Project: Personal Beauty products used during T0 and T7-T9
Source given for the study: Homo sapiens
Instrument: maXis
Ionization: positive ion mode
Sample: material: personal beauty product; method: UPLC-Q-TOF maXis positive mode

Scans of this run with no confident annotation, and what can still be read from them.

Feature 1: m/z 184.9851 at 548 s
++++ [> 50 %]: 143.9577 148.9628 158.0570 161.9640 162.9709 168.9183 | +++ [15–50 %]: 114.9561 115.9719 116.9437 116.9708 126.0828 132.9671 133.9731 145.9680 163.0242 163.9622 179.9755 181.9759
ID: Likely inorganic or metal-containing ion. This scan alone may not settle the call. Estimated probability 0.78.

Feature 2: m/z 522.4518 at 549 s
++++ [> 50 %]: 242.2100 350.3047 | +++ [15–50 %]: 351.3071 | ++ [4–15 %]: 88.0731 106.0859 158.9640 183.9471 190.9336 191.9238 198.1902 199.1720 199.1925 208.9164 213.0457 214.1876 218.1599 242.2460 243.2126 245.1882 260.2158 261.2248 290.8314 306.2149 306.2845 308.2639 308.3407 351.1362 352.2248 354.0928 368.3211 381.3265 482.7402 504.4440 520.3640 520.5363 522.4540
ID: Tentative composition C32H60NO4+. Estimated probability 0.51.
Assigned peaks: 522.4540 = C32H60NO4+ (precursor); 504.4440 = C32H58NO3+ (loss of H2O); 350.3047 = C22H40NO2+; 245.1882 = C17H25O+; 242.2460 = C15H32NO+; 242.2100 = C14H28NO2+; 106.0859 = C4H12NO2+

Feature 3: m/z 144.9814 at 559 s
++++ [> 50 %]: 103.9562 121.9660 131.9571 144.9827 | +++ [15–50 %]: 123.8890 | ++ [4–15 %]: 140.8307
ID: Tentative composition C2H7ClO3P+. Much of the strong signal is not assigned to this ion.

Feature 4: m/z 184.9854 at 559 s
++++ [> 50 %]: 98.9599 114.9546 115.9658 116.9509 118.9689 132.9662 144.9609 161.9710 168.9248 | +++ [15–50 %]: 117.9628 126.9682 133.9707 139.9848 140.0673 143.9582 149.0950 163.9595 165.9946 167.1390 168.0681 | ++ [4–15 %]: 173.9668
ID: Likely inorganic or metal-containing ion. This scan alone may not settle the call. Estimated probability 0.78.

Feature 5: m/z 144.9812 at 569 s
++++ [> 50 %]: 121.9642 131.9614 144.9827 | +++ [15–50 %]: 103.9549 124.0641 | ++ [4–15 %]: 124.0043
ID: Reads as iron adduct ion (FeC3H7NO2+). This scan alone may not settle the call. Estimated probability 0.91.

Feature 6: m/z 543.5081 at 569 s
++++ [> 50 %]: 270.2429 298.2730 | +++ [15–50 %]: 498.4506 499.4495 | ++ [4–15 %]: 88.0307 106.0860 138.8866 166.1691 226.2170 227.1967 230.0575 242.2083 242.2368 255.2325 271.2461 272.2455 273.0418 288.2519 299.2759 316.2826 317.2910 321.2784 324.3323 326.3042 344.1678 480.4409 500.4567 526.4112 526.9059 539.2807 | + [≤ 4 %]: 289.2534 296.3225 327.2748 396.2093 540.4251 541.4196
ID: C32H67N2O4+; most likely C32H63NO4 as [M+NH4]+. No structure assigned. Estimated probability 0.83.
Assigned peaks: 499.4495 = C29H59N2O4+ (loss of C3H8); 498.4506 = C30H60NO4+ (loss of C2H7N); 480.4409 = C30H58NO3+ (loss of C2H9NO); 326.3042 = C20H40NO2+; 316.2826 = C18H38NO3+; 298.2730 = C18H36NO2+; 288.2519 = C16H34NO3+; 270.2429 = C16H32NO2+; 255.2325 = C16H31O2+; 226.2170 = C14H28NO+; 106.0860 = C4H12NO2+

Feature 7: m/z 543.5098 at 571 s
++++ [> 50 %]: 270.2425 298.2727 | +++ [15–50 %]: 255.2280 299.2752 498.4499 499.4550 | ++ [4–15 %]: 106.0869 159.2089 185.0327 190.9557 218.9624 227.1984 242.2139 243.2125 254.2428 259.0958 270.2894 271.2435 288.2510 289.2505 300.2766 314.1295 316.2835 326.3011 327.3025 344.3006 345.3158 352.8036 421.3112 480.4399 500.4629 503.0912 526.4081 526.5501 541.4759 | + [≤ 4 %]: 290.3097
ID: C32H67N2O4+; most likely C32H63NO4 as [M+NH4]+. No structure assigned. Estimated probability 0.82.
Assigned peaks: 500.4629 = C30H62NO4+ (loss of C2H5N); 498.4499 = C30H60NO4+ (loss of C2H7N); 480.4399 = C30H58NO3+ (loss of C2H9NO); 327.3025 = C19H39N2O2+; 316.2835 = C18H38NO3+; 298.2727 = C18H36NO2+; 288.2510 = C16H34NO3+; 270.2425 = C16H32NO2+; 243.2125 = C18H27+; 227.1984 = C14H27O2+; 106.0869 = C4H12NO2+

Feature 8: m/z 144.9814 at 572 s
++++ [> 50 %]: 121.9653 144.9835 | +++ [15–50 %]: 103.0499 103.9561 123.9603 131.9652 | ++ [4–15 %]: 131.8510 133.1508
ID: Likely inorganic or metal-containing ion. Estimated probability 0.80.

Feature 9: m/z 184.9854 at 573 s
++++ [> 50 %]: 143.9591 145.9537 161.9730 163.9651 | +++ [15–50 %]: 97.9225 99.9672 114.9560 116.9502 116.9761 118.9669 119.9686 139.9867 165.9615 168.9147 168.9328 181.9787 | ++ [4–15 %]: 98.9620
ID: Likely inorganic or metal-containing ion. This scan alone may not settle the call. Estimated probability 0.77.

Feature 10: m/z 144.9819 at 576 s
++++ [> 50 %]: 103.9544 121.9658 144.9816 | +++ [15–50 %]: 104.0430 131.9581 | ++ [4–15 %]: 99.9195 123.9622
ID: Likely inorganic or metal-containing ion. Estimated probability 0.80.

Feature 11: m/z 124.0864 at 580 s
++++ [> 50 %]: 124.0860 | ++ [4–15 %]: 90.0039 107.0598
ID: C6H10N3+; most likely C6H9N3 as [M+H]+. No structure assigned. This scan alone may not settle the call. Estimated probability 0.82.
Assigned peaks: 124.0860 = C6H10N3+ (precursor); 107.0598 = C6H7N2+ (loss of NH3)
Chance of each structure for C6H9N3 [M+H]+: 23% benzene-1,3,5-triamine, Nc1cc(N)cc(N)c1; 16% benzene-1,2,4-triamine, Nc1ccc(N)c(N)c1; 3% 1,2,3,4-tetrahydrocyclopenta[c]pyrazol-4-amine, NC1C=CC2=C1CNN2; 58% something else

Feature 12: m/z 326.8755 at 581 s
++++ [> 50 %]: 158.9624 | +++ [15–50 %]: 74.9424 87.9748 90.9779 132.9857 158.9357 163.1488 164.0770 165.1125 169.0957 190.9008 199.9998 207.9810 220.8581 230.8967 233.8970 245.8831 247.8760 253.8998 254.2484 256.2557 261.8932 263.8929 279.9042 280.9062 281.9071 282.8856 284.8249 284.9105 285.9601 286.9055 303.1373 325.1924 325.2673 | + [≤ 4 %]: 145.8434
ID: Losses from the precursor: CO2 to 282.8856. Formula: undetermined. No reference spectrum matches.

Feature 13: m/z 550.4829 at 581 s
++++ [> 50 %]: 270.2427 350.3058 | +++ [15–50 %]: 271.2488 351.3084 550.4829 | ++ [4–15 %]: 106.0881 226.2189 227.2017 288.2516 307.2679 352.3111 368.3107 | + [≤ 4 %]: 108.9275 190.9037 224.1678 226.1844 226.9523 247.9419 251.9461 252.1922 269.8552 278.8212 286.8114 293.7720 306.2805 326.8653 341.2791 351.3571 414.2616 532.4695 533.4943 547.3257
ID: Tentative composition C34H64NO4+. Estimated probability 0.81.
Assigned peaks: 550.4829 = C34H64NO4+ (precursor); 350.3058 = C22H40NO2+; 288.2516 = C16H34NO3+; 270.2427 = C16H32NO2+; 227.2017 = C14H27O2+

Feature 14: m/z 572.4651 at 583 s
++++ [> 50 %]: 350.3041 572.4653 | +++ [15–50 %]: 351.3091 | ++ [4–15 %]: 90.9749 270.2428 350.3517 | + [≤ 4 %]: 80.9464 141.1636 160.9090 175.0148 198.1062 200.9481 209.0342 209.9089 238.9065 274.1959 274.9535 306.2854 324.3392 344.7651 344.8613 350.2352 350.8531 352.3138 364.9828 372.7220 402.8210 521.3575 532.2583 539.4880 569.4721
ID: Tentative composition C34H63NNaO4+. This ion alone may not settle the call. Estimated probability 0.79.
Assigned peaks: 572.4653 = C34H63NNaO4+ (precursor); 270.2428 = C16H32NO2+

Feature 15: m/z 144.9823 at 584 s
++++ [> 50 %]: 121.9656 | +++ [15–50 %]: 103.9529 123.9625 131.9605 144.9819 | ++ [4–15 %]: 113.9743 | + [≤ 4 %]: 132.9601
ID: Likely inorganic or metal-containing ion. Estimated probability 0.80.

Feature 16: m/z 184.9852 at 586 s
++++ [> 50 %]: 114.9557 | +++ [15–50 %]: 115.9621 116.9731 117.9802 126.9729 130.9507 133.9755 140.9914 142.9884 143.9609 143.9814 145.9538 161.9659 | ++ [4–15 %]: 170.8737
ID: Likely inorganic or metal-containing ion. This scan alone may not settle the call. Estimated probability 0.78.
